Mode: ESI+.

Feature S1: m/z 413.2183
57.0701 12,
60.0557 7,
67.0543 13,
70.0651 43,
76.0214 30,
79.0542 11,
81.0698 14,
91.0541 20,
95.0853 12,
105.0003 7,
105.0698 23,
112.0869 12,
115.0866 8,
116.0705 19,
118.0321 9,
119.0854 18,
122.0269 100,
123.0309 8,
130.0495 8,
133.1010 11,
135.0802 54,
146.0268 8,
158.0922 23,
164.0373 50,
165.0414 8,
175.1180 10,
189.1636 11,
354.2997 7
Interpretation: C21H34NO5S+; most likely C21H33NO5S as [M+H]+. No structure assigned. Likely class: Carboxylic acids and derivatives. The selected precursor is its M+1 isotope peak. Eluted at 408 s.

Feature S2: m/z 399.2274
55.0544 22 [C4H7+],
57.0702 5 [C4H9+],
67.0541 9 [C5H7+],
79.0542 8 [C6H7+],
81.0697 10 [C6H9+],
83.0855 22 [C6H11+],
91.0543 7 [C7H7+],
93.0697 7 [C7H9+],
95.0852 5 [C7H11+],
107.0491 73 [C7H7O+],
107.0851 8 [C8H11+],
108.0807 91 [C7H10N+],
109.1015 6 [C8H13+],
119.0853 6 [C9H11+],
121.1013 7 [C9H13+],
126.0912 12 [C7H12NO+],
133.1010 6 [C10H13+],
150.0912 31 [C9H12NO+],
168.1018 100 [C9H14NO2+],
214.1225 27 [C14H16NO+],
272.1278 9 [C16H18NO3+],
273.1302 21,
274.1437 61 [C16H20NO3+],
275.1747 21 [C16H23N2O2+],
293.1853 54 [C16H25N2O3+],
339.2076 6 [C21H27N2O2+ loss of C2H4O2],
381.3156 10,
399.2271 41 [precursor]
Interpretation: C23H31N2O4+; most likely C23H30N2O4 as [M+H]+. No structure assigned. Eluted at 363 s.

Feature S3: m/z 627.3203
55.0544 20 [C4H7+],
83.0854 32 [C6H11+],
108.0806 25 [C7H10N+],
122.0963 2,
126.0911 29 [C7H12NO+],
136.0757 2,
148.0754 9 [C9H10NO+],
150.0371 3,
150.0912 100 [C9H12NO+],
152.0703 13 [C8H10NO2+],
164.0526 3,
166.0683 18 [C9H12NS+],
166.0859 4 [C9H12NO2+],
167.0707 2,
168.0476 59 [C8H10NOS+],
168.1019 14 [C9H14NO2+],
180.1007 3,
182.0632 4,
210.0580 25 [C10H12NO2S+],
233.1649 12 [C14H21N2O+],
275.1748 47 [C16H23N2O2+],
291.1501 7,
293.1854 50 [C16H25N2O3+],
335.1413 40 [C17H23N2O3S+],
343.1648 3,
501.2373 3,
609.3113 3,
627.3186 24 [precursor]
Interpretation: Tentative composition C33H47N4O6S+. Eluted at 337 s.

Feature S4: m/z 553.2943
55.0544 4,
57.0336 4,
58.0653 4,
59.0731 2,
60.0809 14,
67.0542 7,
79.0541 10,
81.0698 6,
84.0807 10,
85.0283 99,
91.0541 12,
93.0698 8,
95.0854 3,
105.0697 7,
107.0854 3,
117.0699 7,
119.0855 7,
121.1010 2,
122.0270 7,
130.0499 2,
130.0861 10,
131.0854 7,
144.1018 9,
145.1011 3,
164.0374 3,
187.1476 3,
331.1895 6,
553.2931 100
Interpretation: Tentative formulas, best first: C28H45N2O7S+ (score 0.49, explains 100%). Small ions: 144.1018 C7H14NO2+, 131.0854 C10H11+, 130.0861 C6H12NO2+, 119.0855 C9H11+, 117.0699 C9H9+, 105.0697 C8H9+, 93.0698 C7H9+, 91.0541 C7H7+, 85.0283 C4H5O2+, 84.0807 C5H10N+, 81.0698 C6H9+, 79.0541 C6H7+, 67.0542 C5H7+, 60.0809 C3H10N+. Often a marker: 85.0283 (the acylcarnitine marker); isomers are possible. Eluted at 337 s.

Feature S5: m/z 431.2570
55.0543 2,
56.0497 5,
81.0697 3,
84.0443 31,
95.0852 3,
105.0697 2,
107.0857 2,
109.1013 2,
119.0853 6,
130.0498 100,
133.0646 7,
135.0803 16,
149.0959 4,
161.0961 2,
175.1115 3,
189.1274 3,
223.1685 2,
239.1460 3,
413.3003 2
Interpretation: Tentative formulas, best first: C21H39N2O5S+ (score 0.56, explains 97%). Top candidate: [M+H]+ of C21H38N2O5S. Under C21H39N2O5S+: fragment formulas: 149.0959 C10H13O+, 135.0803 C9H11O+, 133.0646 C9H9O+, 130.0498 C5H8NO3+, 119.0853 C9H11+, 84.0443 C4H6NO+, 56.0497 C3H6N+. Eluted at 409 s.

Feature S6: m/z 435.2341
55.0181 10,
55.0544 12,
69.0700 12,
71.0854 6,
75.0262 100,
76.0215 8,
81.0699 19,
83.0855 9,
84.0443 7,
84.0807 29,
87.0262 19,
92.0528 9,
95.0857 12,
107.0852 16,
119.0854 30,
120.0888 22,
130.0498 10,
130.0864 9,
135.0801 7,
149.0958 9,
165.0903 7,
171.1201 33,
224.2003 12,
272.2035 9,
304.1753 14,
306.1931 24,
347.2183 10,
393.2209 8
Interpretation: Tentative formulas, best first: C20H39N2O4S2+ (score 0.11, explains 94%). Small ions: 149.0958 C10H13O+, 135.0801 C9H11O+, 130.0864 C6H12NO2+, 130.0498 C5H8NO3+, 119.0854 C9H11+, 107.0852 C8H11+, 95.0857 C7H11+, 84.0807 C5H10N+, 84.0443 C4H6NO+, 83.0855 C6H11+, 81.0699 C6H9+, 71.0854 C5H11+, 69.0700 C5H9+, 55.0544 C4H7+, 55.0181 C3H3O+. Often a marker: 84.0807 (lysine or pipecolate immonium); isomers are possible. Eluted at 404 s.

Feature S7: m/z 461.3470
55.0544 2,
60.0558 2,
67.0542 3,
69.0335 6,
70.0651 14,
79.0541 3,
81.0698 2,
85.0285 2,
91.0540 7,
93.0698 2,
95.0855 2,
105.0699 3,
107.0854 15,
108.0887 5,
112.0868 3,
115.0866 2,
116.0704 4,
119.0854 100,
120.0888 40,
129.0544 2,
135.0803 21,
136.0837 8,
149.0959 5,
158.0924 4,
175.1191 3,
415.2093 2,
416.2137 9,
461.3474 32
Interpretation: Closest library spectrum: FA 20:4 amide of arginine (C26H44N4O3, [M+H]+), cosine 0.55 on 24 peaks; too weak to name it. Small ions: 149.0959 C10H13O+, 135.0803 C9H11O+, 119.0854 C9H11+, 107.0854 C8H11+, 91.0540 C7H7+, 70.0651 C4H8N+, 69.0335 C4H5O+. Eluted at 399 s.

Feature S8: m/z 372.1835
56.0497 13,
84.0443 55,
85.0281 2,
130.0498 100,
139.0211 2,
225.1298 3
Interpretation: Tentative formulas, best first: C18H30NO5S+ (score 0.88, explains 100%). Top candidate: [M+H]+ of C18H29NO5S. Under C18H30NO5S+: fragment formulas: 130.0498 C5H8NO3+, 84.0443 C4H6NO+, 56.0497 C3H6N+. Eluted at 390 s.

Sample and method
Organism or sample type: Mus musculus
Acquired on: Q Exactive
Project: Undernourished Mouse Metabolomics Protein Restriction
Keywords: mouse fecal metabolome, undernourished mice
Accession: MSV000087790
